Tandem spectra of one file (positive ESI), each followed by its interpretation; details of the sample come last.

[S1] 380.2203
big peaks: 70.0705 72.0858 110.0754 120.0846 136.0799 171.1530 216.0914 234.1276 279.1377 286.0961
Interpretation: Ion C19H30N3O5+, likely [M+H]+ of C19H29N3O5; structure open. Much of the strong signal is not assigned to this ion. Elutes at 2.9 min.

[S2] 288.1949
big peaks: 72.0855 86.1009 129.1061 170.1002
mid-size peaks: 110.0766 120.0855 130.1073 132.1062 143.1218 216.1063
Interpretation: Ion C13H26N3O4+, likely [M+H]+ of C13H25N3O4; structure open. Much of the strong signal is not assigned to this ion. Elutes at 3.0 min.

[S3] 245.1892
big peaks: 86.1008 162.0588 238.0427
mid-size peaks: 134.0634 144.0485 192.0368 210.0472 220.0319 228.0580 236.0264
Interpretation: Ion formula probably C12H25N2O3+. A better scan would help confirm this. Much of the strong signal is not assigned to this ion. Elutes at 2.8 min.

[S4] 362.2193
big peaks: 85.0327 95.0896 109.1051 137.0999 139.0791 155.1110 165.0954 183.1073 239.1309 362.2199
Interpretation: Ion formula probably C17H32NO7+. Much of the strong signal is not assigned to this ion. Elutes at 3.0 min.

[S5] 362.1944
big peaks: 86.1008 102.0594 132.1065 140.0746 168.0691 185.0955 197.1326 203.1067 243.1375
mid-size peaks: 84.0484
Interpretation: Ion C15H28N3O7+, likely [M+H]+ of C15H27N3O7; structure open. Elutes at 2.6 min.

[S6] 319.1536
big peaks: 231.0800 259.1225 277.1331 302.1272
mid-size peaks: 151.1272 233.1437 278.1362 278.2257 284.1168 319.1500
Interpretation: Ion formula probably C14H19N6O3+. A better scan would help confirm this. Elutes at 2.9 min.
Peaks: 319.1500: precursor | 302.1272: C14H16N5O3+ | 284.1168: C14H14N5O2+ | 277.1331: C13H17N4O3+ | 259.1225: C13H15N4O2+ | 231.0800: C12H11N2O3+

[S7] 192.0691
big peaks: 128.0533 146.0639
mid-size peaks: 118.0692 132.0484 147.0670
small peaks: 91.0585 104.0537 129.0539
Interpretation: Tentatively N-acetyl-dl-methionine, CSCCC(NC(C)=O)C(=O)O (C7H13NO3S, [M+H]+). Likely class: Carboxylic acids and derivatives. Elutes at 3.1 min.
Peaks: 146.0639: C6H12NOS+ | 132.0484: C5H10NOS+ | 128.0533: C6H10NS+ | 118.0692: C5H12NS+
Structure candidates for C7H13NO3S [M+H]+, most likely first: N-acetyl-dl-methionine, CSCCC(NC(C)=O)C(=O)O 52% | CC(=O)CNC(CCS)C(=O)O 5% | other 43%

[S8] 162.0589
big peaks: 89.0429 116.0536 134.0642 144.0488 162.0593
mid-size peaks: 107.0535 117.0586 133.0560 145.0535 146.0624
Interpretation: Ion formula probably C6H12NO2S+. A better scan would help confirm this. Elutes at 2.7 min.
Peaks: 162.0593: precursor | 144.0488: C6H10NOS+ | 134.0642: C5H12NOS+ | 116.0536: C5H10NS+ | 107.0535: C4H11OS+ | 89.0429: C4H9S+

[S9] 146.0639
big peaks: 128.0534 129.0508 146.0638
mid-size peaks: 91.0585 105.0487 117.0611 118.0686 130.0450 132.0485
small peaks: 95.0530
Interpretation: Ion C6H12NOS+, likely [M+H]+ of C6H11NOS; structure open. A better scan would help confirm this. Elutes at 3.1 min.
Peaks: 146.0638: precursor | 132.0485: C5H10NOS+ | 128.0534: C6H10NS+ | 118.0686: C5H12NS+ | 91.0585: C4H11S+

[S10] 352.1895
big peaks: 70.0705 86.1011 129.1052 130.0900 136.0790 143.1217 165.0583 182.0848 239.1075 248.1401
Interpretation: The ion is C17H26N3O5+. A better scan would help confirm this. Much of the strong signal is not assigned to this ion. Elutes at 2.9 min.

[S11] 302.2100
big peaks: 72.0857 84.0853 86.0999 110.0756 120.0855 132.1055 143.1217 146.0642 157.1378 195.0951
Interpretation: Ion formula probably C14H28N3O4+. A better scan would help confirm this. Much of the strong signal is not assigned to this ion. Elutes at 3.0 min.

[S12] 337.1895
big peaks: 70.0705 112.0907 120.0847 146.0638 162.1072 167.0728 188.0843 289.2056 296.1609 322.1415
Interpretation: The ion is C16H25N4O4+. A better scan would help confirm this. Much of the strong signal is not assigned to this ion. Elutes at 3.1 min.

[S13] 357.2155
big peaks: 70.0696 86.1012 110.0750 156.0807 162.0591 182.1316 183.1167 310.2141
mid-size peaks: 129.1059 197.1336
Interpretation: Ion C16H29N4O5+, likely [M+H]+ of C16H28N4O5; structure open. A better scan would help confirm this. Elutes at 2.9 min.
Peaks: 183.1167: C14H15+ | 156.0807: C11H10N+

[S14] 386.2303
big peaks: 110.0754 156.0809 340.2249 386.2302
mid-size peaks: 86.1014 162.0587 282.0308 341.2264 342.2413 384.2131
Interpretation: Ion formula probably C18H32N3O6+. A better scan would help confirm this. Elutes at 2.8 min.

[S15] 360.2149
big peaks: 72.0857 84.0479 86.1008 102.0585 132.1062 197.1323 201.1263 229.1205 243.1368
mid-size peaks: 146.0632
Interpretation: The ion is C16H30N3O6+. A better scan would help confirm this. Elutes at 3.2 min.

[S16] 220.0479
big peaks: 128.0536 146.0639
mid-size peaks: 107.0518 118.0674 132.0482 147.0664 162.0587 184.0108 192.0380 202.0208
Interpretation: Tentative formulas, best first: C8H14NO2S2+ (score 0.67, explains 56%). Top candidate: [M+H]+ of C8H13NO2S2. Under C8H14NO2S2+: main product ions: 162.0587 C6H12NO2S+, 146.0639 C6H12NOS+, 132.0482 C5H10NOS+, 128.0536 C6H10NS+, 118.0674 C8H8N+, 107.0518 C4H11OS+. Elutes at 3.1 min.

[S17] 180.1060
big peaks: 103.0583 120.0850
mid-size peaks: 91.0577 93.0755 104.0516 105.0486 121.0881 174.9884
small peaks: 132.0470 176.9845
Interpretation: Losses from the precursor: C2H4O2 to 120.0850. Tentative formulas, best first: C7H18NO2S+ (score 0.23, explains 47%). Elutes at 2.7 min.

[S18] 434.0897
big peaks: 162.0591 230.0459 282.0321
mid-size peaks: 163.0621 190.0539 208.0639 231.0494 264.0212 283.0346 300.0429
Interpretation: Tentative formulas, best first: C15H20N3O10S+ (score 0.21, explains 100%). Elutes at 2.8 min.

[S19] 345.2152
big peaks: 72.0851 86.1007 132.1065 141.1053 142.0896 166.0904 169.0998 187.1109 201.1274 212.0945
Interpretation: The ion is C15H29N4O5+. A better scan would help confirm this. Much of the strong signal is not assigned to this ion. Elutes at 3.1 min.

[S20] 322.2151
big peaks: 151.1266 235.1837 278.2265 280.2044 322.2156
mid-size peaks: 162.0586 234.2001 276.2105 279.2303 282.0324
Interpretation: Losses from the precursor: C2H2O to 280.2044, CO2 to 278.2265, CH2O2 to 276.2105. Tentative formulas, best first: C15H33NO4P+ (score 0.10, explains 67%). Elutes at 2.9 min.

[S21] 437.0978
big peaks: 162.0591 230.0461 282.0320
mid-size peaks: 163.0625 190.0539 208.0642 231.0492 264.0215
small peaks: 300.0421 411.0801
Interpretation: Ion formula probably C20H18N2NaO8+. Elutes at 2.8 min.
Peaks: 411.0801: C18H16N2NaO8+

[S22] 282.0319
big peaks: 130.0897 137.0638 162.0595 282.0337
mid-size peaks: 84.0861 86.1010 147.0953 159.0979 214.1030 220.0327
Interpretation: No confident match or formula. Elutes at 2.8 min.

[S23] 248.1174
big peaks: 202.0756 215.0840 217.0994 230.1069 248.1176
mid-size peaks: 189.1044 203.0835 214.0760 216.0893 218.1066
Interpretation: Losses from the precursor: H2O to 230.1069, CH2O to 218.1066, C2H6O to 202.0756. Elutes at 2.6 min.

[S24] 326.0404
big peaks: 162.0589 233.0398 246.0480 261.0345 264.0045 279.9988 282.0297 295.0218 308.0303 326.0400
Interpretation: Likely Urothion, CSc1c(C(O)CO)sc2nc3nc(N)[nH]c(=O)c3nc12 (C11H11N5O3S2, [M+H]+). Elutes at 2.8 min.
Peaks: 326.0400: precursor | 308.0303: C11H10N5O2S2+ | 279.9988: C9H6N5O2S2+ | 264.0045: C9H6N5OS2+
Structure candidates for C11H11N5O3S2 [M+H]+, most likely first: Urothion, CSc1c(C(O)CO)sc2nc3nc(N)[nH]c(=O)c3nc12 80% | other 20%

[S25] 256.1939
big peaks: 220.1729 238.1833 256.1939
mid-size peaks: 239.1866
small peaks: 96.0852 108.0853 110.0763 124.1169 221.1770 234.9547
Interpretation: Ion C14H26NO3+, likely [M+H]+ of C14H25NO3; structure open. A better scan would help confirm this. Elutes at 3.0 min.
Peaks: 256.1939: precursor | 238.1833: C14H24NO2+ | 220.1729: C14H22NO+

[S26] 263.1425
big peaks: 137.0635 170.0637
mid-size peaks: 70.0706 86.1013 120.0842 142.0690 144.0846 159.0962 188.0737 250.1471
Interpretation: Ion formula probably C11H23N2O3S+. The call may need more than this one scan. Elutes at 2.6 min.
Peaks: 188.0737: C8H14NO2S+ | 170.0637: C8H12NOS+ | 159.0962: C7H15N2S+ | 144.0846: C7H14NS+ | 142.0690: C7H12NS+ | 137.0635: C5H13O2S+ | 120.0842: C5H14NS+

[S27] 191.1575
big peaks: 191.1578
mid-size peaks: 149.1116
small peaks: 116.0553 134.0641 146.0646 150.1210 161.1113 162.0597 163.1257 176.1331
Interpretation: Losses from the precursor: C2H4 to 163.1257, C3H6 to 149.1116. Tentative formulas, best first: C9H23N2S+ (score 0.11, explains 40%). Elutes at 3.0 min.

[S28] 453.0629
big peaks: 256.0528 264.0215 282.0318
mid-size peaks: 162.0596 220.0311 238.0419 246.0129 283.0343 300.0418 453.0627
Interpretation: Tentative formulas, best first: C18H17N2O10S+ (score 0.15, explains 90%). Elutes at 2.8 min.

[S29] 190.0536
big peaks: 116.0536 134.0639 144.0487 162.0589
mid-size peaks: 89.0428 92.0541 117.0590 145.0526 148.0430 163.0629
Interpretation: Reads as metal adduct ion. Elutes at 2.7 min.

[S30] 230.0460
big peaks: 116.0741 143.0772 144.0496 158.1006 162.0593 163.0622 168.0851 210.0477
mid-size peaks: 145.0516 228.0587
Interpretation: Ion C7H13NNaO4S+, likely [M+Na]+ of C7H13NO4S; structure open. Likely class: Carboxylic acids and derivatives. Another ion of the same compound would help confirm this. Elutes at 2.8 min.
Peaks: 162.0593: C6H12NO2S+ | 145.0516: C6H9O4+ | 144.0496: C6H10NOS+

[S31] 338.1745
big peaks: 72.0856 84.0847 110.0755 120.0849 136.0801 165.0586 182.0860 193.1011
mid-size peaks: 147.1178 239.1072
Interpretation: Ion formula probably C16H24N3O5+. Much of the strong signal is not assigned to this ion. Elutes at 2.6 min.

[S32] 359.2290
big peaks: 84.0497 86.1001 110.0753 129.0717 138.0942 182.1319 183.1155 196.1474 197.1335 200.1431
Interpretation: [M+H]+ of C16H30N4O5; a weak lead is Gln-Val-Leu, CC(C)CC(NC(=O)C(NC(=O)C(N)CCC(N)=O)C(C)C)C(=O)O or something close to it. Elutes at 2.9 min.
Peaks: 200.1431: C14H18N+ | 183.1155: C9H15N2O2+ | 129.0717: C10H9+
Structure candidates for C16H30N4O5 [M+H]+, most likely first: Gln-Val-Leu, CC(C)CC(NC(=O)C(NC(=O)C(N)CCC(N)=O)C(C)C)C(=O)O 28% | Gln-Val-Ile, CCC(C)C(NC(=O)C(NC(=O)C(N)CCC(N)=O)C(C)C)C(=O)O 8% | other 64%

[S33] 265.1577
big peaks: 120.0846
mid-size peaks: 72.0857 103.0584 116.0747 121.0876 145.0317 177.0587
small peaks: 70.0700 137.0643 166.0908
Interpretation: Ion C14H21N2O3+, likely [M+H]+ of C14H20N2O3; structure open. Much of the strong signal is not assigned to this ion. Elutes at 2.9 min.

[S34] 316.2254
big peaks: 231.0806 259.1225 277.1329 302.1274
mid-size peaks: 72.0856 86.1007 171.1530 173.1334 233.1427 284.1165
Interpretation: Ion formula probably C15H30N3O4+. A better scan would help confirm this. Much of the strong signal is not assigned to this ion. Elutes at 2.9 min.

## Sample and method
Organism: Mus musculus
Mass spectrometer: impact
Method: LC-MS C18 positive ESI, maXis Impact
Extract: 50% methanol
Latitude and longitude as deposited: 32.84 N, 117.26 W
Infection phase: post
Time: day 14 post-infection
Health: healthy
Treatment: uninfected control
Material: feces
